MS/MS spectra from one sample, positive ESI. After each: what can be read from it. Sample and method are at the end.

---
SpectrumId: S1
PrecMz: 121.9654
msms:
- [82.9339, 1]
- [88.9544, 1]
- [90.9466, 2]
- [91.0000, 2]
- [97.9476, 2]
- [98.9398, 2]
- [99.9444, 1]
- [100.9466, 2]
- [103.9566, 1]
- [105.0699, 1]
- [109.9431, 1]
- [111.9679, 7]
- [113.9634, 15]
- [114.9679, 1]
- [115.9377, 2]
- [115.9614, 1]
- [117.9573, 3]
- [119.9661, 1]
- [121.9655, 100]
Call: Reads as inorganic or metal-containing ion. Retention 4.4 min.

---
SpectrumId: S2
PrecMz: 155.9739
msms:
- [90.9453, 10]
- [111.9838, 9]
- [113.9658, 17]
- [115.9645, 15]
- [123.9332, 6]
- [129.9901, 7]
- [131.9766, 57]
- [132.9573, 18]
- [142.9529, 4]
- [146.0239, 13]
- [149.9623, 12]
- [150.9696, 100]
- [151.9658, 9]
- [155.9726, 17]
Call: Reads as inorganic or metal-containing ion. Retention 4.4 min.

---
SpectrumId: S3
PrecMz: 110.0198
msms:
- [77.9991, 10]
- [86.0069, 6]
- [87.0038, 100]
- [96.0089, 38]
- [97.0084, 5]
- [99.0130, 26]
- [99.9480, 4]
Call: Probably not a sample metabolite as such: magnesium adduct ion, MgC2H7O2Na+. A better scan would help confirm this. Retention 4.4 min.

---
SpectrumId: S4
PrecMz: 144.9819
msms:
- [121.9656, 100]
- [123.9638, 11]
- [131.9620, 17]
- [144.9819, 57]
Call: Reads as inorganic or metal-containing ion. Retention 4.4 min.

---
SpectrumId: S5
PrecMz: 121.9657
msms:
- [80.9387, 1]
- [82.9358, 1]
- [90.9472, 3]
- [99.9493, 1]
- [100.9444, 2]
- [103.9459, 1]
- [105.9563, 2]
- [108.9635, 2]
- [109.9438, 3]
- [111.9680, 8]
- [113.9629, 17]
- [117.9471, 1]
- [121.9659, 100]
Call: Reads as inorganic or metal-containing ion. Retention 4.4 min.

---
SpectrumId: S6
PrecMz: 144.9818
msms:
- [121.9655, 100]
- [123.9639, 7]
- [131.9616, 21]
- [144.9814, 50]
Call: Reads as inorganic or metal-containing ion. Retention 4.4 min.

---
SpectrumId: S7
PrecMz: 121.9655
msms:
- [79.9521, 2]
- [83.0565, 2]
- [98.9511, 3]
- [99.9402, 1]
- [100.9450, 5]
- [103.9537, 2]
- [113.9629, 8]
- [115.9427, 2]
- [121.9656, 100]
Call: Reads as inorganic or metal-containing ion. A better scan would help confirm this. Retention 4.4 min.

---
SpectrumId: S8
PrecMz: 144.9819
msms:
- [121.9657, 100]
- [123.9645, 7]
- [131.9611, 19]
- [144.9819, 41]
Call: Reads as inorganic or metal-containing ion. Retention 4.4 min.

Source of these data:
Instrument: maXis 4G
Sample metadata: run type: blank
Title: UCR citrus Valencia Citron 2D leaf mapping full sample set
